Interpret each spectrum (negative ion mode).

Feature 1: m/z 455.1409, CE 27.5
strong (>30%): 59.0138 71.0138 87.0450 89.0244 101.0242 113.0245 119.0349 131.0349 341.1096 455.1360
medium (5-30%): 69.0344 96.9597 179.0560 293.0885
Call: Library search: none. Ranked ion formulas (unconfirmed): C17H27O14- (88% of fragment height). If C17H27O14-: fragments: 341.1096 C12H21O11-, 179.0560 C6H11O6-, 131.0349 C5H7O4-, 119.0349 C4H7O4-, 113.0245 C5H5O3-, 101.0242 C4H5O3-, 89.0244 C3H5O3-, 87.0450 C4H7O2-, 71.0138 C3H3O2-, 69.0344 C4H5O-, 59.0138 C2H3O2-. Losses from the precursor: C6H10O5 to 293.0885, C12H20O10 to 131.0349.

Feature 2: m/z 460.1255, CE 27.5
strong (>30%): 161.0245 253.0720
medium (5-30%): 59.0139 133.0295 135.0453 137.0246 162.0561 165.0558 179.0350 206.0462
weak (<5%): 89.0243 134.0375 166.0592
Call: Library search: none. Ranked ion formulas (unconfirmed): C22H22NO10- (95% of fragment height). If right, neutral C22H23NO10, [M-H]-. If C22H22NO10-: assigned ions: 253.0720 C12H13O6-, 206.0462 C10H8NO4-, 179.0350 C9H7O4-, 165.0558 C9H9O3-, 162.0561 C9H8NO2-, 161.0245 C9H5O3-, 137.0246 C7H5O3-, 135.0453 C8H7O2-, 133.0295 C8H5O2-, 59.0139 C2H3O2-.

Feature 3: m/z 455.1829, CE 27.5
strong (>30%): 150.0323 [C8H6O3-•] 165.0556 [C9H9O3-] 289.1196 [C15H17N2O4-] 455.1830 [C24H27N2O7- precursor]
medium (5-30%): 122.0372 [C7H6O2-•] 132.0217 133.0296 [C8H5O2-] 134.0374 [C8H6O2-•] 147.0454 [C9H7O2-] 149.0607 [C9H9O2-] 191.0348 [C10H7O4-] 248.1169 263.1401 [C14H19N2O3-] 274.0966
Call: Best ion formula, uncertain: C24H27N2O7-.

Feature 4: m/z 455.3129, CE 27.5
strong (>30%): 61.9883
medium (5-30%): 279.2333 [C18H31O2-] 383.2948
weak (<5%): 58.0083 85.0775 99.9256 116.9283 157.8285 187.8627 287.0581 358.6870 394.2325
Call: Best ion formula, uncertain: C24H43N2O6-.

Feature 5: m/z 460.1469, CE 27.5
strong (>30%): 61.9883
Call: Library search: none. Ranked ion formulas (unconfirmed): C19H26NO12- (86% of fragment height).

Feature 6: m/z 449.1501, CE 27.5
strong (>30%): 78.9590 [O3P-] 80.9746 [H2O3P-] 449.1501 [C19H31O8P2- precursor]
medium (5-30%): 61.9883 62.9641 96.9602 149.0009 [C4H6O4P-] 177.0558 [C10H9O3-] 205.1602 [C14H21O-] 242.9825 [C5H9O7P2-] 355.1683 [C18H28O5P-] 385.1787 413.1239
weak (<5%): 281.2488
Call: Best ion formula, uncertain: C19H31O8P2-.

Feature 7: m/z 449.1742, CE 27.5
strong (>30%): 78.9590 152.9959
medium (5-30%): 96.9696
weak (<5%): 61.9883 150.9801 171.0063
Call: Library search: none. Ranked ion formulas (unconfirmed): C23H30O7P- (93% of fragment height).

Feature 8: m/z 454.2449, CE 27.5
strong (>30%): 130.0872 [C6H12NO2-] 454.2451 [C23H36NO8- precursor]
medium (5-30%): 59.0138 [C2H3O2-] 82.9541
weak (<5%): 71.0138 [C3H3O2-] 89.0243 [C3H5O3-]
Call: Best ion formula, uncertain: C23H36NO8-.

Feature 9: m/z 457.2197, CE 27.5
strong (>30%): 59.0139 [C2H3O2-] 96.0090 [C4H2NO2-] 113.0356 [C4H5N2O2-] 114.0195 [C4H4NO3-] 131.0461 [C4H7N2O3-] 457.2197 [C21H33N2O9- precursor]
medium (5-30%): 70.0298 [C3H4NO-] 71.0138 [C3H3O2-] 89.0244 [C3H5O3-] 101.0244 [C4H5O3-] 135.0451 [C8H7O2-] 161.0244 [C9H5O3-] 295.1037 [C11H19O9-] 439.2094 [C21H31N2O8-]
Call: Best ion formula, uncertain: C21H33N2O9-.

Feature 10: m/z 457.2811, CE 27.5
strong (>30%): 101.0244 [C4H5O3-] 295.2281 [C18H31O3-]
medium (5-30%): 59.0139 [C2H3O2-] 71.0138 [C3H3O2-] 73.0294 [C3H5O2-] 75.0088 [C2H3O3-] 85.0295 [C4H5O2-] 160.8421 161.0454 [C6H9O5-] 162.8391 195.1391 [C12H19O2-] 277.2174 [C18H29O2-] 279.2335 [C18H31O2-] 457.2814 [C24H41O8- precursor]
Call: Ion C24H41O8-, likely [M-H]- of C24H42O8; structure open.
Candidates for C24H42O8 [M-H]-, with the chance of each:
  O=C(O)CCCCCCCC=CCC=CCCCCCOC1OC(CO)C(O)C(O)C1O, p=0.26
  other, p=0.74

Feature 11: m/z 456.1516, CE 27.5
strong (>30%): 144.0455 [C9H6NO-] 146.0612 [C9H8NO-] 172.0405 [C10H6NO2-] 190.0511 [C10H8NO3-] 456.1519 [C20H26NO11- precursor]
medium (5-30%): 59.0138 [C2H3O2-] 71.0138 [C3H3O2-] 78.9589 89.0243 [C3H5O3-] 101.0245 [C4H5O3-] 116.0505 [C8H6N-] 131.0375 162.0560 [C9H8NO2-] 283.1041
Call: Best ion formula, uncertain: C20H26NO11-.

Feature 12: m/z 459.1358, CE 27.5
strong (>30%): 73.0294 [C3H5O2-] 117.0191 [C4H5O4-]
medium (5-30%): 99.0086 [C4H3O3-] 116.9283
Call: Best ion formula, uncertain: C16H27O15-.

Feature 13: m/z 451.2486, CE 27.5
strong (>30%): 78.9590 [O3P-] 152.9959 [C3H6O5P-]
medium (5-30%): 96.9695 [H2O4P-] 451.2470 [C21H40O8P- precursor]
weak (<5%): 150.9798 171.0065 [C3H8O6P-]
Call: Probably LPA 18:1;O, C21H41O8P, as [M-H]-.

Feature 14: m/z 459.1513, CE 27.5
strong (>30%): 133.0294 [C8H5O2-] 161.0244 [C9H5O3-] 459.1511 [C20H27O12- precursor]
medium (5-30%): 59.0139 [C2H3O2-] 71.0138 [C3H3O2-] 89.0244 [C3H5O3-] 117.0345 [C8H5O-] 135.0452 [C8H7O2-] 145.0296 [C9H5O2-] 179.0348 [C9H7O4-]
weak (<5%): 96.9599 101.0245 119.0502 [C8H7O-] 163.0402 [C9H7O3-]
Call: Tentatively CC(O)(CO)C(O)COC1OC(COC(=O)C=Cc2ccc(O)c(O)c2)C(O)C(O)C1O or a related isomer (C20H28O12, [M-H]-).

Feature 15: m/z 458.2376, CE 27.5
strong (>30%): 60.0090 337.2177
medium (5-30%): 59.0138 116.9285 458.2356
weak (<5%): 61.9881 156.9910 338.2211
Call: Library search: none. Ranked ion formulas (unconfirmed): C26H36NO4S- (72% of fragment height). If right, neutral C26H37NO4S, [M-H]-. If C26H36NO4S-: fragment formulas: 337.2177 C23H29O2-, 60.0090 CH2NO2-, 59.0138 C2H3O2-.

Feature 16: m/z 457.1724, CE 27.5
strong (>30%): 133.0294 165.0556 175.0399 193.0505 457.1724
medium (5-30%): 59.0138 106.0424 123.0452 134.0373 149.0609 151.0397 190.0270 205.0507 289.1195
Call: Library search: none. Ranked ion formulas (unconfirmed): C22H25N4O7- (100% of fragment height). If right, neutral C22H26N4O7, [M-H]-. If C22H25N4O7-: peaks explained: 289.1195 C15H17N2O4-, 193.0505 C10H9O4-, 175.0399 C10H7O3-, 165.0556 C9H9O3-, 151.0397 C8H7O3-, 149.0609 C9H9O2-, 133.0294 C8H5O2-, 123.0452 C7H7O2-, 59.0138 C2H3O2-.

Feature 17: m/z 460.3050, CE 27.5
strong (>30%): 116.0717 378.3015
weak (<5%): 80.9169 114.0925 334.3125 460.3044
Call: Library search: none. Ranked ion formulas (unconfirmed): C27H42NO5- (81% of fragment height). By mass alone: 116.0717 C5H10NO2-.

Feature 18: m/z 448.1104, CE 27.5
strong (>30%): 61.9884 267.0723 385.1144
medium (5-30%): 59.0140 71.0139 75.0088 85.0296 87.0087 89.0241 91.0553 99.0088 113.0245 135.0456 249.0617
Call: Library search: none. Ranked ion formulas (unconfirmed): C17H22NO13- (96% of fragment height). If C17H22NO13-: fragments: 267.0723 C9H15O9-, 249.0617 C9H13O8-, 135.0456 C8H7O2-, 113.0245 C5H5O3-, 99.0088 C4H3O3-, 91.0553 C7H7-, 89.0241 C3H5O3-, 87.0087 C3H3O3-, 85.0296 C4H5O2-, 75.0088 C2H3O3-, 71.0139 C3H3O2-, 59.0140 C2H3O2-.

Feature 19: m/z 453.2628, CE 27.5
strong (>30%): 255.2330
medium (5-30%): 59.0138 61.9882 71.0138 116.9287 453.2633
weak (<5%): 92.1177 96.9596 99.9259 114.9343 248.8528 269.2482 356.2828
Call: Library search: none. No formula scored well. By mass alone: 71.0138 C3H3O2-, 59.0138 C2H3O2-.

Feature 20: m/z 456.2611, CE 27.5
strong (>30%): 130.0873 [C6H12NO2-] 456.2610 [C23H38NO8- precursor]
medium (5-30%): 59.0140 [C2H3O2-]
weak (<5%): 71.0139 89.0245
Call: Best ion formula, uncertain: C23H38NO8-. Class: Carboxylic acids and derivatives.

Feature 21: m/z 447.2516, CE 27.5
strong (>30%): 279.2330 [C18H31O2-]
medium (5-30%): 78.9590 [O3P-] 110.9854 [CH4O4P-] 447.2521 [C22H40O7P- precursor]
weak (<5%): 167.0119 185.0224 [C4H10O6P-] 280.2372
Call: Tentatively CCCCCC=CCC=CCCCCCCCC(=O)OCC(O)COP(=O)(O)OC or a related isomer (C22H41O7P, [M-H]-).
Candidates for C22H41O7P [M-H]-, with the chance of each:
  CCCCCC=CCC=CCCCCCCCC(=O)OCC(O)COP(=O)(O)OC, p=0.56
  CCCCCC=CCC=CCCCCCCCC(=O)OC(CO)COP(=O)(O)OC (in silico), p=0.06
  other, p=0.38

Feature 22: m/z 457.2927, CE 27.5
strong (>30%): 127.0513 [C5H7N2O2-] 145.0619 [C5H9N2O3-] 457.2927 [C23H41N2O7- precursor]
medium (5-30%): 58.0298 [C2H4NO-] 59.0139 [C2H3O2-] 101.0719 [C4H9N2O-] 109.0408 [C5H5N2O-] 128.0354 [C5H6NO3-] 198.1500 [C11H20NO2-] 247.1827
weak (<5%): 84.9512 99.0814 [C6H11O-] 265.1921 [C15H25N2O2-] 439.2832
Call: Best ion formula, uncertain: C23H41N2O7-.

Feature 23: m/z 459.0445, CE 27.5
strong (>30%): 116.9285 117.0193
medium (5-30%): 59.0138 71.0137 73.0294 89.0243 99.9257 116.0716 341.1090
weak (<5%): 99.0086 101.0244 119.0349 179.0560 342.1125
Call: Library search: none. No formula scored well. By mass alone: 117.0193 C4H5O4-, 116.0716 C5H10NO2-, 89.0243 C3H5O3-, 73.0294 C3H5O2-, 71.0137 C3H3O2-, 59.0138 C2H3O2-.

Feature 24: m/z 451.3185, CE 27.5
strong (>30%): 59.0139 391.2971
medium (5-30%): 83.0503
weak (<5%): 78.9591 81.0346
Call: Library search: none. Ranked ion formulas (unconfirmed): C23H48O6P- (96% of fragment height); C25H43N2O5- (89% of fragment height). If right, neutral C23H49O6P, [M-H]-. If C23H48O6P-: assigned ions: 391.2971 C21H44O4P-, 83.0503 C5H7O-, 59.0139 C2H3O2-. Losses from the precursor: C2H4O2 to 391.2971.

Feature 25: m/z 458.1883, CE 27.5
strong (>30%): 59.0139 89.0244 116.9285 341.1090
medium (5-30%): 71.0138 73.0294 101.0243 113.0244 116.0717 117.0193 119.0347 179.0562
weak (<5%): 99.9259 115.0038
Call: Reads as magnesium adduct ion (MgC17H30N4O9-).

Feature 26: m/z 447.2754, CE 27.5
strong (>30%): 133.0294 [C8H5O2-] 160.0166 175.0399 [C10H7O3-] 279.2329 [C18H31O2-] 447.2761 [C26H39O6- precursor]
medium (5-30%): 78.9589 132.0217 134.0373 [C8H6O2-•] 135.0449 [C8H7O2-] 137.0246 [C7H5O3-] 161.0244 [C9H5O3-] 271.2280 [C16H31O3-] 345.2082 415.2487 [C25H35O5-]
Call: [M-H]- of C26H40O6; probably 16-feruloyloxypalmitic acid, COc1cc(C=CC(=O)OCCCCCCCCCCCCCCCC(=O)O)ccc1O or a near isomer. Class: Cinnamic acids and derivatives.
Candidates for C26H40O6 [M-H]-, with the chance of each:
  16-feruloyloxypalmitic acid, COc1cc(C=CC(=O)OCCCCCCCCCCCCCCCC(=O)O)ccc1O, p=0.72
  other, p=0.28

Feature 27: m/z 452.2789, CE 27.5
strong (>30%): 78.9590 [O3P-] 452.2791 [C21H43NO7P- precursor]
medium (5-30%): 96.9696 [H2O4P-] 152.9960 [C3H6O5P-] 171.0065 [C3H8O6P-]
weak (<5%): 61.9883
Call: [M-H]- of C21H44NO7P; probably GPNAE 16:0, CCCCCCCCCCCCCCCC(=O)NCCOP(=O)(O)OCC(O)CO or a near isomer. Class: Glycerophospholipids.
Candidates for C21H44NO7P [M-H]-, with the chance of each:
  GPNAE 16:0, CCCCCCCCCCCCCCCC(=O)NCCOP(=O)(O)OCC(O)CO, p=0.79
  CCCCCCCCCCCCCCCC(=O)C(CN)OP(=O)(O)OCC(O)CO, p=0.09
  other, p=0.12

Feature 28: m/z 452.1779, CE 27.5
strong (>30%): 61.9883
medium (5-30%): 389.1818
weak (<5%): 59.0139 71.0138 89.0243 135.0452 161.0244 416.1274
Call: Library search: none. No formula scored well.

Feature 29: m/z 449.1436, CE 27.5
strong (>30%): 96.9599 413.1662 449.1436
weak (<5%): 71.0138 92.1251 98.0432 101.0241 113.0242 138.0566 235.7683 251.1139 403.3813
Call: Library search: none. No formula scored well. Losses from the precursor: HCl to 413.1662. By mass alone: 113.0242 C5H5O3-, 101.0241 C4H5O3-, 71.0138 C3H3O2-.

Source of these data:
Source given for the study: Zea mays
Acquired on: Q Exactive
Project: Reference metabolome of Zea mays, several tissues, redundant spectra removed
